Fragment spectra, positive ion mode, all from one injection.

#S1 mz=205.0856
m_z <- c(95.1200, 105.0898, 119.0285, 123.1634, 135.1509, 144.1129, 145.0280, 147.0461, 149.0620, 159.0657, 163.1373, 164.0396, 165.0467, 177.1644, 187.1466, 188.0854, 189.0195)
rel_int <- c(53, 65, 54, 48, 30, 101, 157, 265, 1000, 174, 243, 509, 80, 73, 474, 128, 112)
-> Reads as siloxane background ion. This scan alone may not settle the call. Retention time: 1.7 min.

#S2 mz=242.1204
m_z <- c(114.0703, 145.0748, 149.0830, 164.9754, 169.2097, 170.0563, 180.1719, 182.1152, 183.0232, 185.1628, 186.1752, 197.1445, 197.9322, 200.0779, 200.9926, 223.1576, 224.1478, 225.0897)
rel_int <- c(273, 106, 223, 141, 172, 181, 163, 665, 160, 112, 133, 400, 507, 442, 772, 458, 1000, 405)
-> Best ion formula, uncertain: C12H20NO2S+. This scan alone may not settle the call. Some main peaks are unassigned, so the spectrum may be mixed. Retention time: 1.7 min.

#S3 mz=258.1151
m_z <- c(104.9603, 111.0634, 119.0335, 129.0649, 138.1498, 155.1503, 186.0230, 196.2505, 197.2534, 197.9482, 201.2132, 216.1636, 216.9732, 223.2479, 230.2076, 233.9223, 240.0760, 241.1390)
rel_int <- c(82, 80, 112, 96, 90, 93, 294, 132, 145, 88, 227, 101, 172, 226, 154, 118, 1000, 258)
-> Fragments with one fitting formula: 129.0649 C5H9N2O2+. No confident formula. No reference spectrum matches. Retention time: 1.8 min.

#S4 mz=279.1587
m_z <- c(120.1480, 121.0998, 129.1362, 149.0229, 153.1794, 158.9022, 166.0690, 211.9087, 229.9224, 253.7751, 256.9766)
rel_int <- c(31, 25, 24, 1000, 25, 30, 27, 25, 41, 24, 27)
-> Best ion formula, uncertain: C16H23O4+. Class: Benzene and substituted derivatives. Retention time: 2.0 min.
Peak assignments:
  149.0229: C8H5O3+
Structure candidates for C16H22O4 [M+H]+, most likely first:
  Dibutyl phthalate, CCCCOC(=O)c1ccccc1C(=O)OCCCC 0.33
  not listed 0.67

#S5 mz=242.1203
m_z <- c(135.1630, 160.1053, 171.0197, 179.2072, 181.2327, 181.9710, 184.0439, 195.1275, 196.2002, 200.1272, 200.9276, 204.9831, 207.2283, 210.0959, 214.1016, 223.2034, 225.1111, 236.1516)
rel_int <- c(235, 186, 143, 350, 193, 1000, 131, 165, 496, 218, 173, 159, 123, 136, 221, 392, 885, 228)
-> Best ion formula, uncertain: C12H20NO2S+. This scan alone may not settle the call. Some main peaks are unassigned, so the spectrum may be mixed. Retention time: 2.1 min.

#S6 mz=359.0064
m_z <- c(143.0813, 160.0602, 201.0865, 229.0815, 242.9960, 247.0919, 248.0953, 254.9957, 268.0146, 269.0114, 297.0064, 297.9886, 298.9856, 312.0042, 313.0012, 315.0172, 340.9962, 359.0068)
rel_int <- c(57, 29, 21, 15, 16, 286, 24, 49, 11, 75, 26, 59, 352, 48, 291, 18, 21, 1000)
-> Precursor loses CH2O2 to 313.0012, C2H4O2 to 298.9856. Fragments with one fitting formula: 143.0813 C6H11N2O2+. No confident formula. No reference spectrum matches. Retention time: 2.2 min.

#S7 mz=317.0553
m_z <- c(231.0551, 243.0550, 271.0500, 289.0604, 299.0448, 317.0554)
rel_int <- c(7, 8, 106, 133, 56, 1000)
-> Precursor loses H2O to 299.0448, CO to 289.0604, CH2O2 to 271.0500. Tentative formulas, best first: C13H14N2NaO4S+ (100% of fragment height). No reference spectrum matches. Retention time: 2.2 min.

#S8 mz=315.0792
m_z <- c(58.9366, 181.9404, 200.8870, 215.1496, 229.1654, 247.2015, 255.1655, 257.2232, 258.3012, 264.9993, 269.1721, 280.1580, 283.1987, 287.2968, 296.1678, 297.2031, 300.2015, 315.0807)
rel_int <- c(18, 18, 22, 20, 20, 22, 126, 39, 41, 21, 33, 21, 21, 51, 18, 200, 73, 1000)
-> Composition C10H16N2NaO8+; not identified further. This ion alone may not settle the call. Retention time: 2.2 min.

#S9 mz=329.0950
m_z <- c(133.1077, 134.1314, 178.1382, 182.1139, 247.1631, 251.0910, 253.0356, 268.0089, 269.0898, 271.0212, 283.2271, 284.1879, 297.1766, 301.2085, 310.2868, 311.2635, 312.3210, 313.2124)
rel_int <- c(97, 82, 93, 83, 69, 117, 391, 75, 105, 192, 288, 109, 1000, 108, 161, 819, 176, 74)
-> Composition C11H18N2NaO8+; not identified further. This ion alone may not settle the call. Retention time: 2.3 min.

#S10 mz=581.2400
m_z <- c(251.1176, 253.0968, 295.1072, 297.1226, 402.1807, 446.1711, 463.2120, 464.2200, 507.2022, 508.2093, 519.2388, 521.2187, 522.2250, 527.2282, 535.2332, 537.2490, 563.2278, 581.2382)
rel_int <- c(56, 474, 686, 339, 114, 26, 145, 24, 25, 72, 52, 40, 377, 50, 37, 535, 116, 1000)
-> Likely formula C33H32N4O6 ([M+H]+, ion C33H33N4O6+). Class: Tetrapyrroles and derivatives. Retention time: 2.4 min.
Peak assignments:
  251.1176: C16H15N2O+
  253.0968: C15H13N2O2+
  295.1072: C17H15N2O3+
  297.1226: C17H17N2O3+
  402.1807: C24H24N3O3+
  519.2388: C32H31N4O3+
  527.2282: C30H31N4O5+
  535.2332: C32H31N4O4+
  537.2490: C32H33N4O4+
  563.2278: C33H31N4O5+
  581.2382: C33H33N4O6+ precursor

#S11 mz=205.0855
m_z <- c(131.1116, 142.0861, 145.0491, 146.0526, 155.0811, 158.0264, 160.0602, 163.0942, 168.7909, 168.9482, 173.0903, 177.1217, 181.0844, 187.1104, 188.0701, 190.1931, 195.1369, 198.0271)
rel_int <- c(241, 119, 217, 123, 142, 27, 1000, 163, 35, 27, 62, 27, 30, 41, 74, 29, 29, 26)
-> Best ion formula, uncertain: C12H13O3+. Possibly formed in the source. Retention time: 2.4 min.

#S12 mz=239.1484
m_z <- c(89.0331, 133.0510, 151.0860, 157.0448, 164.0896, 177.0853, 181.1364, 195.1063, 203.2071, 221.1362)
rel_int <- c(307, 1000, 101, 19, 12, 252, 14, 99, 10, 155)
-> Composition C10H23O6+; not identified further. This scan alone may not settle the call. Some main peaks are unassigned, so the spectrum may be mixed. Retention time: 2.5 min.

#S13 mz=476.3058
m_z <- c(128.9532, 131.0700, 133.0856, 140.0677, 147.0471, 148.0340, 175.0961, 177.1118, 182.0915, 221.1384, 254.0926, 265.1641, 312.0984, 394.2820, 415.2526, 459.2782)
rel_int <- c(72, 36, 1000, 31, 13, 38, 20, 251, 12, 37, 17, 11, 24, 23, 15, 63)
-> [M+NH4]+ of C20H42O11, probably decaethylene glycol, OCCOCCOCCOCCOCCOCCOCCOCCOCCOCCO. Class: Organooxygen compounds. Retention time: 2.5 min.
Peak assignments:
  133.0856: C6H13O3+ from *CCOCCOCCO
  177.1118: C8H17O4+ from *CCOCCOCCOCCO
  459.2782: C20H43O11+
Structure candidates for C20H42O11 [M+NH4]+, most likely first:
  decaethylene glycol, OCCOCCOCCOCCOCCOCCOCCOCCOCCOCCO 0.85
  not listed 0.15

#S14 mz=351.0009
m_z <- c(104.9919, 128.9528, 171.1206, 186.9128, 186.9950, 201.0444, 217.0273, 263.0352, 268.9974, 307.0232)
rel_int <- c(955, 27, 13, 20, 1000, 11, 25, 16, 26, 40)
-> Probably not a sample metabolite as such: salt cluster ion, C8H12O8Na5+. Retention time: 2.5 min.

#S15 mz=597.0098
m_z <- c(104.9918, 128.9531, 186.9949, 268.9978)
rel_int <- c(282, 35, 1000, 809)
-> Probably not a sample metabolite as such: salt cluster ion, C14H21O14Na8+. Retention time: 2.6 min.

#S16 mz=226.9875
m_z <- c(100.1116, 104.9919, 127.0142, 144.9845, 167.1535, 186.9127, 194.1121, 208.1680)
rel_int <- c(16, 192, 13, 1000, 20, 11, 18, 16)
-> Probably not a sample metabolite as such: salt cluster ion, C4H7O5Na4+. Retention time: 2.6 min.

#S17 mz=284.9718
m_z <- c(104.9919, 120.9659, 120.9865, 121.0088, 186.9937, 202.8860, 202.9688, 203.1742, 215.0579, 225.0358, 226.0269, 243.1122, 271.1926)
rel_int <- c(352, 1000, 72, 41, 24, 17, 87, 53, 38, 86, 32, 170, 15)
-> Reads as inorganic or metal-containing ion. Retention time: 2.6 min.

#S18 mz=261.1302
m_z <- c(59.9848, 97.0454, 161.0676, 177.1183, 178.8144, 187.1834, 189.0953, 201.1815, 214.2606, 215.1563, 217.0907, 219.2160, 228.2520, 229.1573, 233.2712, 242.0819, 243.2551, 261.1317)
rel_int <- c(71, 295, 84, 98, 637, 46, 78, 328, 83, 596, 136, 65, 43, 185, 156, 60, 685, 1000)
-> Best ion formula, uncertain: C10H22NaO6+. This ion alone may not settle the call. Some main peaks are unassigned, so the spectrum may be mixed. Retention time: 2.6 min.

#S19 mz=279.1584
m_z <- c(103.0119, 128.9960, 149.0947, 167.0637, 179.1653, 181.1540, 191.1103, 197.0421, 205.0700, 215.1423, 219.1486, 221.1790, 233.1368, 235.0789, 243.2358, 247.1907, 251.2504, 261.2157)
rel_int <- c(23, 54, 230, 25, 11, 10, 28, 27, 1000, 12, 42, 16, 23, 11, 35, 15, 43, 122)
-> Best ion formula, uncertain: C16H23O4+. This scan alone may not settle the call. Some main peaks are unassigned, so the spectrum may be mixed. Retention time: 2.6 min.

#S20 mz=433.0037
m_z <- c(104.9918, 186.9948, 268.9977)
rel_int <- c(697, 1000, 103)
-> Probably not a sample metabolite as such: salt cluster ion, C10H15O10Na6+. Retention time: 2.7 min.

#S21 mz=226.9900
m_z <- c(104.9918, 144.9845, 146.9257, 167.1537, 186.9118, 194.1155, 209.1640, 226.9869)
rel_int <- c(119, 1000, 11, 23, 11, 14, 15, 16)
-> Reads as inorganic or metal-containing ion. Retention time: 2.7 min.

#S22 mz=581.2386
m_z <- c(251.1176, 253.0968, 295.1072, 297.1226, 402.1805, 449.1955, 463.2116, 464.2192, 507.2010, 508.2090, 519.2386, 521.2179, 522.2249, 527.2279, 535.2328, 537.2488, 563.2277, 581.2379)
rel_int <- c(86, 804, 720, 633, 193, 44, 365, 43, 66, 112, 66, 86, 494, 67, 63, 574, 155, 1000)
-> Likely formula C33H32N4O6 ([M+H]+, ion C33H33N4O6+). Class: Tetrapyrroles and derivatives. Retention time: 2.8 min.
Peak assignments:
  251.1176: C16H15N2O+
  253.0968: C15H13N2O2+
  295.1072: C17H15N2O3+
  297.1226: C17H17N2O3+
  402.1805: C24H24N3O3+
  449.1955: C28H25N4O2+
  507.2010: C30H27N4O4+
  519.2386: C32H31N4O3+
  521.2179: C31H29N4O4+
  527.2279: C30H31N4O5+
  535.2328: C32H31N4O4+
  537.2488: C32H33N4O4+
  563.2277: C33H31N4O5+
  581.2379: C33H33N4O6+ precursor

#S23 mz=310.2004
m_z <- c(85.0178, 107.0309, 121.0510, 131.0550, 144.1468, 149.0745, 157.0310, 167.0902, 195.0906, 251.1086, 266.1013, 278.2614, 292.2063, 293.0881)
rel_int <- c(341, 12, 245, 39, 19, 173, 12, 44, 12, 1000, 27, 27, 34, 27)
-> Best ion formula, uncertain: C17H28NO4+. This scan alone may not settle the call. Some main peaks are unassigned, so the spectrum may be mixed. Retention time: 2.8 min.

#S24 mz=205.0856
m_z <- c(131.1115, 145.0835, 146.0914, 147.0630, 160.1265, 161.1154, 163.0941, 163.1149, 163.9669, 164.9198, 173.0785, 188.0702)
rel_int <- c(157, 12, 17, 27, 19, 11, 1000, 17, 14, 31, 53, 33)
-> Best ion formula, uncertain: C12H13O3+. This scan alone may not settle the call. Some main peaks are unassigned, so the spectrum may be mixed. Retention time: 2.9 min.

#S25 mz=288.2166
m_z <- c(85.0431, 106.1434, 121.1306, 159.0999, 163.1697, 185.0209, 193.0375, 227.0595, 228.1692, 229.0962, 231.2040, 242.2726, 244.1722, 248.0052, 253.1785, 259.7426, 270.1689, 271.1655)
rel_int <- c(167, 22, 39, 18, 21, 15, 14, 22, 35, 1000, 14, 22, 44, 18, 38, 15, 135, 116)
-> Best ion formula, uncertain: C15H30NO4+. This scan alone may not settle the call. Some main peaks are unassigned, so the spectrum may be mixed. Retention time: 3.0 min.

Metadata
Source: Homo sapiens
Acquired on: LTQ Velos ETD
Sample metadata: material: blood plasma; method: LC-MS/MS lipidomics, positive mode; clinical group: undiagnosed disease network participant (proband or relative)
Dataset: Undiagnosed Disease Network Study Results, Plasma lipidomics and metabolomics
